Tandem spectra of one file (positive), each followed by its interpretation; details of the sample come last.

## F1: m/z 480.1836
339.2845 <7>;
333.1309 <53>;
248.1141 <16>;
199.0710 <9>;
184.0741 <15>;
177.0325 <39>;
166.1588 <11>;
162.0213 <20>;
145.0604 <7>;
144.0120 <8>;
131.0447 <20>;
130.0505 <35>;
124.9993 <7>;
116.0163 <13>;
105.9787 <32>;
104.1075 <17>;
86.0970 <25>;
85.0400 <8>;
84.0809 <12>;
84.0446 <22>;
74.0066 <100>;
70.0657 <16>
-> Fragments with one fitting formula: 130.0505 C5H8NO3+, 104.1075 C5H14NO+, 86.0970 C5H12N+, 85.0400 C3H5N2O+, 84.0809 C5H10N+, 84.0446 C4H6NO+, 70.0657 C4H8N+. Often a marker: 104.1075 (choline), 84.0446 (glutamate or glutamine fragment), 70.0657 (proline immonium); isomers are possible. No formula scored well. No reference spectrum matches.

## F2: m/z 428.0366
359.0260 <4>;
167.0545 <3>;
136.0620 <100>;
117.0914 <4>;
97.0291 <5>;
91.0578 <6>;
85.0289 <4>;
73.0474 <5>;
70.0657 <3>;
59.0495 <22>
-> Likely Adenosine 5'-diphosphate, Nc1ncnc2c1ncn2C1OC(COP(=O)(O)OP(=O)(O)O)C(O)C1O or a close isomer (C10H15N5O10P2, [M+H]+).
Possible structures for C10H15N5O10P2 [M+H]+ (probability): Adenosine 5'-diphosphate, Nc1ncnc2c1ncn2C1OC(COP(=O)(O)OP(=O)(O)O)C(O)C1O 35%; Adenosine 3',5'-diphosphate, Nc1ncnc2c1ncn2C1OC(COP(=O)(O)O)C(OP(=O)(O)O)C1O 6%; not listed 59%
Peak assignments: 59.0495: C3H7O+; 85.0289: C4H5O2+; 97.0291: C5H5O2+; 117.0914: C6H13O2+

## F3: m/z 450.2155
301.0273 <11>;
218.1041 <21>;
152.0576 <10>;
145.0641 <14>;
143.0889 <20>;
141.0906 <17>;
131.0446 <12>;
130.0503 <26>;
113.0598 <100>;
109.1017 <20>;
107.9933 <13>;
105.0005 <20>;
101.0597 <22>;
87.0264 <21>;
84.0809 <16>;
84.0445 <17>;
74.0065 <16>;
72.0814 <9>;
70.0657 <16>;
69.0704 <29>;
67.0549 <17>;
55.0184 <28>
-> Fragments with one fitting formula: 130.0503 C5H8NO3+, 113.0598 C6H9O2+, 109.1017 C8H13+, 101.0597 C5H9O2+, 84.0809 C5H10N+, 84.0445 C4H6NO+, 72.0814 C4H10N+, 70.0657 C4H8N+, 69.0704 C5H9+, 67.0549 C5H7+, 55.0184 C3H3O+. Often a marker: 84.0809 (lysine or pipecolate immonium), 84.0445 (glutamate or glutamine fragment), 70.0657 (proline immonium); isomers are possible. No formula scored well. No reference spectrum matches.

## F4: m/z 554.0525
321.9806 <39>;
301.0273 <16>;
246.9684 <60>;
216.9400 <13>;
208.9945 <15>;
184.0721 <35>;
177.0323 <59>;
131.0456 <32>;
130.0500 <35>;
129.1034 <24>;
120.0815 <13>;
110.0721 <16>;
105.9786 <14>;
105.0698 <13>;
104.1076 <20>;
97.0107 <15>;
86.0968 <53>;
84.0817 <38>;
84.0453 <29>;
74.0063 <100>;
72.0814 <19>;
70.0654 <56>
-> Fragments with one fitting formula: 130.0500 C5H8NO3+, 120.0815 C8H10N+, 110.0721 C5H8N3+, 105.0698 C8H9+, 104.1076 C5H14NO+, 86.0968 C5H12N+, 84.0817 C5H10N+, 84.0453 C4H6NO+, 72.0814 C4H10N+, 70.0654 C4H8N+. Often a marker: 110.0721 (histidine immonium), 104.1076 (choline), 84.0817 (lysine or pipecolate immonium); isomers are possible. No formula scored well. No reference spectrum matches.

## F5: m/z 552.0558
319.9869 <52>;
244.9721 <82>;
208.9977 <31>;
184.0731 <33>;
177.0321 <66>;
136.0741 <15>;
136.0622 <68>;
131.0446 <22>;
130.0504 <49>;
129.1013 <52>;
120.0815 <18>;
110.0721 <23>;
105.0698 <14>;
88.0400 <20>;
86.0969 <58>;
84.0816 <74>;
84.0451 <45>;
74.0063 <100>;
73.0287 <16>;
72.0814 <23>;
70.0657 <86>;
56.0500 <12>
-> Fragments with one fitting formula: 136.0622 C5H6N5+, 130.0504 C5H8NO3+, 120.0815 C8H10N+, 110.0721 C5H8N3+, 105.0698 C8H9+, 88.0400 C3H6NO2+, 86.0969 C5H12N+, 84.0816 C5H10N+, 84.0451 C4H6NO+, 73.0287 C3H5O2+, 72.0814 C4H10N+, 70.0657 C4H8N+, 56.0500 C3H6N+. Often a marker: 136.0622 (protonated adenine), 120.0815 (phenylalanine immonium), 110.0721 (histidine immonium); isomers are possible. No formula scored well. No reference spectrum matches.

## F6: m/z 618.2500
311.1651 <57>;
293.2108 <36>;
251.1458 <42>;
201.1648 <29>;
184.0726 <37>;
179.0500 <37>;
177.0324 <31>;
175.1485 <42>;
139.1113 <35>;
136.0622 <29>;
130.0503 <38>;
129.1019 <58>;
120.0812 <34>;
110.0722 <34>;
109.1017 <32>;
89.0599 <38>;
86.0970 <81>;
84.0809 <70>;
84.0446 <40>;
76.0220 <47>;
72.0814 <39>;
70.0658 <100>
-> Fragments with one fitting formula: 136.0622 C5H6N5+, 130.0503 C5H8NO3+, 120.0812 C8H10N+, 109.1017 C8H13+, 89.0599 C4H9O2+, 86.0970 C5H12N+, 84.0809 C5H10N+, 84.0446 C4H6NO+, 72.0814 C4H10N+, 70.0658 C4H8N+. Often a marker: 136.0622 (protonated adenine), 120.0812 (phenylalanine immonium), 89.0599 (polyethylene glycol unit); isomers are possible. No formula scored well. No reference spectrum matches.

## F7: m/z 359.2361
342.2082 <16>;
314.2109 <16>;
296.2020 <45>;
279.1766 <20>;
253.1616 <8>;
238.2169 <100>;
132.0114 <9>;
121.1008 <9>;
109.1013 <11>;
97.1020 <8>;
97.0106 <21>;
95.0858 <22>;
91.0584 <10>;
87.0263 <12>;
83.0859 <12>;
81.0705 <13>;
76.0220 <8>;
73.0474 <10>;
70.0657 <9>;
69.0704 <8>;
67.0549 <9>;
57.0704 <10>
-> Fragments with one fitting formula: 109.1013 C8H13+, 97.1020 C7H13+, 95.0858 C7H11+, 83.0859 C6H11+, 81.0705 C6H9+, 70.0657 C4H8N+, 69.0704 C5H9+, 67.0549 C5H7+, 57.0704 C4H9+. No formula scored well. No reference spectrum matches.

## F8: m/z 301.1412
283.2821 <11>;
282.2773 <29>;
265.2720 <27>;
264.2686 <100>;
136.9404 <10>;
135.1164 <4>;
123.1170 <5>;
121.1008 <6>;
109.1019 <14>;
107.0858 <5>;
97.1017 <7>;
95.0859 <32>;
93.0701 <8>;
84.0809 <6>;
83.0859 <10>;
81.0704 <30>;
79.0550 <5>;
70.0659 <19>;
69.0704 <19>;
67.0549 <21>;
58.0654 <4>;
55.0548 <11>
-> Fragments with one fitting formula: 123.1170 C9H15+, 109.1019 C8H13+, 107.0858 C8H11+, 97.1017 C7H13+, 95.0859 C7H11+, 93.0701 C7H9+, 84.0809 C5H10N+, 83.0859 C6H11+, 81.0704 C6H9+, 79.0550 C6H7+, 70.0659 C4H8N+, 69.0704 C5H9+, 67.0549 C5H7+, 55.0548 C4H7+. Often a marker: 70.0659 (proline immonium); isomers are possible. No formula scored well. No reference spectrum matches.

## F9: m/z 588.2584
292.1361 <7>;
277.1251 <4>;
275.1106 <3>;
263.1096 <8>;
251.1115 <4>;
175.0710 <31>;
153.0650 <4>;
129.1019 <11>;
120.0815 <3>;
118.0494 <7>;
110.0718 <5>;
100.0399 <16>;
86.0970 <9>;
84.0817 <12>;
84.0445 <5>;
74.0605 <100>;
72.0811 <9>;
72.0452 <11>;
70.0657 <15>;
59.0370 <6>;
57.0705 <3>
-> Fragments with one fitting formula: 110.0718 C5H8N3+, 100.0399 C4H6NO2+, 86.0970 C5H12N+, 84.0817 C5H10N+, 74.0605 C3H8NO+, 72.0811 C4H10N+, 72.0452 C3H6NO+, 70.0657 C4H8N+. No formula scored well. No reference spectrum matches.

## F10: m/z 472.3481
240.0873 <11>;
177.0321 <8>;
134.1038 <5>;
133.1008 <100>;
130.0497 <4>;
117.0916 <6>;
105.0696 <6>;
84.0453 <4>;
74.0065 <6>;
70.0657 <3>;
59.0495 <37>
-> Fragments with one fitting formula: 117.0916 C6H13O2+, 59.0495 C3H7O+. No formula scored well. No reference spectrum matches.

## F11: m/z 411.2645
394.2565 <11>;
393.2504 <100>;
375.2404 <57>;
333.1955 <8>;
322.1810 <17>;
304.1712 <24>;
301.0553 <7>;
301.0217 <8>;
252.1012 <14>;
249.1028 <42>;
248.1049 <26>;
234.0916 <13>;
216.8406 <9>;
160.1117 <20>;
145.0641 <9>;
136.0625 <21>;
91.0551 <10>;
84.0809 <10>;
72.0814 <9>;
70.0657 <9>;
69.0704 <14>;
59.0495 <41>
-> Fragments with one fitting formula: 136.0625 C5H6N5+, 91.0551 C7H7+, 84.0809 C5H10N+, 72.0814 C4H10N+, 70.0657 C4H8N+, 69.0704 C5H9+, 59.0495 C3H7O+. Often a marker: 136.0625 (protonated adenine); isomers are possible. No formula scored well. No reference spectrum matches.

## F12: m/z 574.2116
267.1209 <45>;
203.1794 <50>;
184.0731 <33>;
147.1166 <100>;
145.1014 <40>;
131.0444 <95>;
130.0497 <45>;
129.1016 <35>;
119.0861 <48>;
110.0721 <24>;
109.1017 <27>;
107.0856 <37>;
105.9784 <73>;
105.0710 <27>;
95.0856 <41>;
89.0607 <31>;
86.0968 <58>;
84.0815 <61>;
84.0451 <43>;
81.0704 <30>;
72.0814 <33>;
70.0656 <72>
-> Fragments with one fitting formula: 145.1014 C11H13+, 119.0861 C9H11+, 110.0721 C5H8N3+, 109.1017 C8H13+, 107.0856 C8H11+, 95.0856 C7H11+, 89.0607 C4H9O2+, 86.0968 C5H12N+, 84.0815 C5H10N+, 84.0451 C4H6NO+, 81.0704 C6H9+, 72.0814 C4H10N+, 70.0656 C4H8N+. Often a marker: 110.0721 (histidine immonium), 89.0607 (polyethylene glycol unit), 84.0815 (lysine or pipecolate immonium); isomers are possible. No formula scored well. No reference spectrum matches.

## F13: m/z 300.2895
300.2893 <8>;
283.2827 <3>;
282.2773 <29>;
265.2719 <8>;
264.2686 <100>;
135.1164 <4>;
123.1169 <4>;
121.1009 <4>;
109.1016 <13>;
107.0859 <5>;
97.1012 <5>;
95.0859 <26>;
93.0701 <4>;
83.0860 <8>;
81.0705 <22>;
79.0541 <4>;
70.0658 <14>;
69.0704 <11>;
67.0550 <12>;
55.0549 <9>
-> Likely formula C18H37NO2 ([M+H]+, ion C18H38NO2+).

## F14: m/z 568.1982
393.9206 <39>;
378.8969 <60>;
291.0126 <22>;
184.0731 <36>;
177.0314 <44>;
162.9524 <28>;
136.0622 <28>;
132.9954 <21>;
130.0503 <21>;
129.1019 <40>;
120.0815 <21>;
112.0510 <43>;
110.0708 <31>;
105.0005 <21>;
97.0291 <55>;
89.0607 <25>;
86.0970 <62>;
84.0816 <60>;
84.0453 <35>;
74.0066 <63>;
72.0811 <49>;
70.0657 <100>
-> Fragments with one fitting formula: 136.0622 C5H6N5+, 130.0503 C5H8NO3+, 120.0815 C8H10N+, 112.0510 C4H6N3O+, 97.0291 C5H5O2+, 89.0607 C4H9O2+, 86.0970 C5H12N+, 84.0816 C5H10N+, 84.0453 C4H6NO+, 72.0811 C4H10N+, 70.0657 C4H8N+. Often a marker: 136.0622 (protonated adenine), 120.0815 (phenylalanine immonium), 89.0607 (polyethylene glycol unit); isomers are possible. No formula scored well. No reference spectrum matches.

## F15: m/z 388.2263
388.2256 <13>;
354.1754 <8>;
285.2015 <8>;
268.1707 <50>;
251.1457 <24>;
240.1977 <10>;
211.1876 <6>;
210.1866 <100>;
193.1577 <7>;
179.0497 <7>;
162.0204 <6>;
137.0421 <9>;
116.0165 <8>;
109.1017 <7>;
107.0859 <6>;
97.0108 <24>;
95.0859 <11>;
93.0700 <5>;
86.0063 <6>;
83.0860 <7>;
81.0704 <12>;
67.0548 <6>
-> Tentative formulas, best first: C18H34N3O4S+, score 0.67; C26H30NO2+, score 0.33. The first would be C18H33N3O4S as [M+H]+. Under C18H34N3O4S+: fragments: 285.2015 C15H29N2OS+, 268.1707 C10H26N3O3S+, 240.1977 C14H26NO2+, 210.1866 C13H24NO+, 137.0421 C8H9S+, 116.0165 C4H6NOS+, 109.1017 C8H13+, 107.0859 C8H11+, 97.0108 C5H5S+, 95.0859 C7H11+, 93.0700 C7H9+, 86.0063 C3H4NS+, 83.0860 C6H11+, 81.0704 C6H9+, 67.0548 C5H7+. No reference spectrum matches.

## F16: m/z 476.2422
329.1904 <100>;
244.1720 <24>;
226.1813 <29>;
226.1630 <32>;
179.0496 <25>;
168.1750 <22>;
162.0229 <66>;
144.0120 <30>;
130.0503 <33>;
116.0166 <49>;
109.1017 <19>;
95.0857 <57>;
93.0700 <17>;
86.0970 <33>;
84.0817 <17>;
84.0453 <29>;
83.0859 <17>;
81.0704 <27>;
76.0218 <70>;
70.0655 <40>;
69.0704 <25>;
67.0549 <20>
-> Fragments with one fitting formula: 168.1750 C11H22N+, 130.0503 C5H8NO3+, 109.1017 C8H13+, 95.0857 C7H11+, 93.0700 C7H9+, 86.0970 C5H12N+, 84.0817 C5H10N+, 84.0453 C4H6NO+, 83.0859 C6H11+, 81.0704 C6H9+, 70.0655 C4H8N+, 69.0704 C5H9+, 67.0549 C5H7+. Often a marker: 86.0970 (leucine or isoleucine immonium), 84.0817 (lysine or pipecolate immonium), 84.0453 (glutamate or glutamine fragment); isomers are possible. Tentative formulas, best first: C21H38N3O7S+, score 0.12. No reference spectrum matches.

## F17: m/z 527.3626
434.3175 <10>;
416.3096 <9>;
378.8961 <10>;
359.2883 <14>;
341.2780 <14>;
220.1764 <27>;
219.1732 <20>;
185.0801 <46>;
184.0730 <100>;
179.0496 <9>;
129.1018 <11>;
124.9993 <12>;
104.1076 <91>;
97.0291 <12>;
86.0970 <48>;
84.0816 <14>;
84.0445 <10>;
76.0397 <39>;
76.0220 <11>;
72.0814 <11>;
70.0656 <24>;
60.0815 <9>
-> Fragments with one fitting formula: 104.1076 C5H14NO+, 97.0291 C5H5O2+, 86.0970 C5H12N+, 84.0816 C5H10N+, 84.0445 C4H6NO+, 76.0397 C2H6NO2+, 72.0814 C4H10N+, 70.0656 C4H8N+, 60.0815 C3H10N+. Often a marker: 104.1076 (choline), 70.0656 (proline immonium); isomers are possible. No formula scored well. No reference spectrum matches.

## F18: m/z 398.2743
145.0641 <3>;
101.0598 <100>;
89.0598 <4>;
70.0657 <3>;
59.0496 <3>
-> Tentative composition C18H40NO8+.
Peak assignments: 89.0598: C4H9O2+; 101.0598: C5H9O2+

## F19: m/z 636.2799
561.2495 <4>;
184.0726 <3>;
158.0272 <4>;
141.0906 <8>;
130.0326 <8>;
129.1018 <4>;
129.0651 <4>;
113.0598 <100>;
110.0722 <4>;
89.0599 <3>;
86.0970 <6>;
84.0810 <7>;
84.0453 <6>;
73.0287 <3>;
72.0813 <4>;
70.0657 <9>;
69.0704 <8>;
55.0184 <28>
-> Fragments with one fitting formula: 113.0598 C6H9O2+, 86.0970 C5H12N+, 84.0810 C5H10N+, 84.0453 C4H6NO+, 70.0657 C4H8N+, 69.0704 C5H9+, 55.0184 C3H3O+. No formula scored well. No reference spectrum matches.

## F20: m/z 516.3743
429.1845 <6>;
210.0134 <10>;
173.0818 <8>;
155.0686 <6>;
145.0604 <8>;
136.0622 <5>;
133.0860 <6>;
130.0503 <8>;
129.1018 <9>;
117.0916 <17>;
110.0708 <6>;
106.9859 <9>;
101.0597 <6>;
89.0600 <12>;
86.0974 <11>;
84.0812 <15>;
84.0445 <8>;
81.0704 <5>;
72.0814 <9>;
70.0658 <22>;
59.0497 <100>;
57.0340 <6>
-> Tentative composition C24H54NO10+. The call may need more than this one scan.
Peak assignments: 57.0340: C3H5O+; 59.0497: C3H7O+; 81.0704: C6H9+; 89.0600: C4H9O2+; 101.0597: C5H9O2+; 117.0916: C6H13O2+; 133.0860: C6H13O3+; 173.0818: C8H13O4+

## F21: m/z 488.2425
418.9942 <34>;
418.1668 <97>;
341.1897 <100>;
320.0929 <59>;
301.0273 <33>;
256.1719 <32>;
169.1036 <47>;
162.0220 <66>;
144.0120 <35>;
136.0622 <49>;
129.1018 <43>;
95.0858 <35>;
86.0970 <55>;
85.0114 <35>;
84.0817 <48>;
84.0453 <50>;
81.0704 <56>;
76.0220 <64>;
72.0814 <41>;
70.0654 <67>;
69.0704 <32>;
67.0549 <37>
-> Fragments with one fitting formula: 136.0622 C5H6N5+, 95.0858 C7H11+, 86.0970 C5H12N+, 84.0817 C5H10N+, 84.0453 C4H6NO+, 81.0704 C6H9+, 72.0814 C4H10N+, 70.0654 C4H8N+, 69.0704 C5H9+, 67.0549 C5H7+. Often a marker: 136.0622 (protonated adenine), 84.0817 (lysine or pipecolate immonium), 84.0453 (glutamate or glutamine fragment); isomers are possible. Tentative formulas, best first: C22H38N3O7S+, score 0.13. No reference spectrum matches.

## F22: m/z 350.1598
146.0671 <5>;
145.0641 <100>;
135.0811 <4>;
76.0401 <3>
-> Tentative formulas, best first: C10H30N3O6P2+, score 0.15. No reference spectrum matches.

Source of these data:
Species named by the depositors: Rattus norvegicus
Instrument: Thermo Q Exactive HF-X Orbitrap
Method: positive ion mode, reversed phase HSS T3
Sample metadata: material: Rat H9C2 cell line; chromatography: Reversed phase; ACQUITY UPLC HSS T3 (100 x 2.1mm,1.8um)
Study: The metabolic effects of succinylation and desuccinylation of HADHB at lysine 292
